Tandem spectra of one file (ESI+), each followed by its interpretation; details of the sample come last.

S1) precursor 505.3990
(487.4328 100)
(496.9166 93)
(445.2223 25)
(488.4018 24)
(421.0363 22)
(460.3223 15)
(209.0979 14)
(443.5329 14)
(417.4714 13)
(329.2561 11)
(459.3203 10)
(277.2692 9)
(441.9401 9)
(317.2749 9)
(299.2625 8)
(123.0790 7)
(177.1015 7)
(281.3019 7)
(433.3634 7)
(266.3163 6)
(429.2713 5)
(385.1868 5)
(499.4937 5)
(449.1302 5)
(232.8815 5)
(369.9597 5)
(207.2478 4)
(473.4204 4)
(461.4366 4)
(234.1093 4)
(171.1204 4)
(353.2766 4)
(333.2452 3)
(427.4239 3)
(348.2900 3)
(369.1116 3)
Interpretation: Ion formula probably C30H53N2O4+. A better scan would help confirm this. Some main peaks are unassigned, so the spectrum may be mixed. tR 15.4 min.

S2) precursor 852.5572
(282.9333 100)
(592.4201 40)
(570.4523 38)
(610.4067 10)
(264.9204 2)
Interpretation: Ion formula probably C43H83NO13P+. This ion alone may not settle the call. tR 15.5 min.

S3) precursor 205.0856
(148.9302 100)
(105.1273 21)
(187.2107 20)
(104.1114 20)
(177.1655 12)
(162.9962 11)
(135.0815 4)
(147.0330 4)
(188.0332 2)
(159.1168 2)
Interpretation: The ion is C12H13O3+. A better scan would help confirm this. Some main peaks are unassigned, so the spectrum may be mixed. tR 15.5 min.

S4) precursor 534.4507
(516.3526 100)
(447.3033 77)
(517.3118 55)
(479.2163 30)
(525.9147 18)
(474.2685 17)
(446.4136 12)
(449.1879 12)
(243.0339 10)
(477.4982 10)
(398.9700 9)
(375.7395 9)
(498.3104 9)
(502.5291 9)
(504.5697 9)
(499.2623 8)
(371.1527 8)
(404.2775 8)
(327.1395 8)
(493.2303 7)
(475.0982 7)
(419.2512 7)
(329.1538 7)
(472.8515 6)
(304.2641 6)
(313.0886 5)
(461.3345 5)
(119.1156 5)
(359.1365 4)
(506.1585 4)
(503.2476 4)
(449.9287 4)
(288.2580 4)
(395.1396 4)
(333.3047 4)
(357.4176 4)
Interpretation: Ion formula probably C33H60NO4+. A better scan would help confirm this. Some main peaks are unassigned, so the spectrum may be mixed. tR 15.6 min.

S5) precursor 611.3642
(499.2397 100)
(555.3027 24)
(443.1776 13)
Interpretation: Ion formula probably C40H52O3P+. (p = 0.66). tR 15.7 min.
Annotated peaks: 443.1776 C28H28O3P+; 499.2397 C32H36O3P+; 555.3027 C36H44O3P+ (C4H8 lost)
Candidates for C40H51O3P [M+H]+, with the chance of each: 0.10 CC(C)(C)c1ccc(OP(Oc2ccc(-c3ccccc3)cc2)Oc2ccc(C(C)(C)C)cc2C(C)(C)C)c(C(C)(C)C)c1 (in silico); 0.90 something else

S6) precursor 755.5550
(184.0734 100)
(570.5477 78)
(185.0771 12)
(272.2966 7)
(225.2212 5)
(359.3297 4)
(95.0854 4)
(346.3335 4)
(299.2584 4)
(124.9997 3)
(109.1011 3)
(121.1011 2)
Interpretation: Ranked ion formulas (unconfirmed): C45H75N2O7+ (score 0.14, explains 88%). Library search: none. tR 15.7 min.

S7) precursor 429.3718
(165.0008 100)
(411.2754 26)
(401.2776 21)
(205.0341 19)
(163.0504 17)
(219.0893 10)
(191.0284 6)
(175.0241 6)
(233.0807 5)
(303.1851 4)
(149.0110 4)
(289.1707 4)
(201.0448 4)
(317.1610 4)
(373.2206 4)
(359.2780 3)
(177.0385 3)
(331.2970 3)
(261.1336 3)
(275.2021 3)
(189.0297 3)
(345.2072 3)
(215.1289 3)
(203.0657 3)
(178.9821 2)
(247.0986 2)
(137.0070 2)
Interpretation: The ion is C29H49O2+. A better scan would help confirm this. Some main peaks are unassigned, so the spectrum may be mixed. tR 15.8 min.

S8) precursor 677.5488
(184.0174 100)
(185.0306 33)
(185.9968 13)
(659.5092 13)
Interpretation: Ion formula probably C37H76N2O6P+. The selected precursor is its M+2 isotope peak. tR 15.9 min.

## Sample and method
Sample origin: Homo sapiens
MS platform: LTQ Velos ETD
Material: blood plasma
Clinical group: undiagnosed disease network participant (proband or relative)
Method: LC-MS/MS lipidomics positive mode
Study: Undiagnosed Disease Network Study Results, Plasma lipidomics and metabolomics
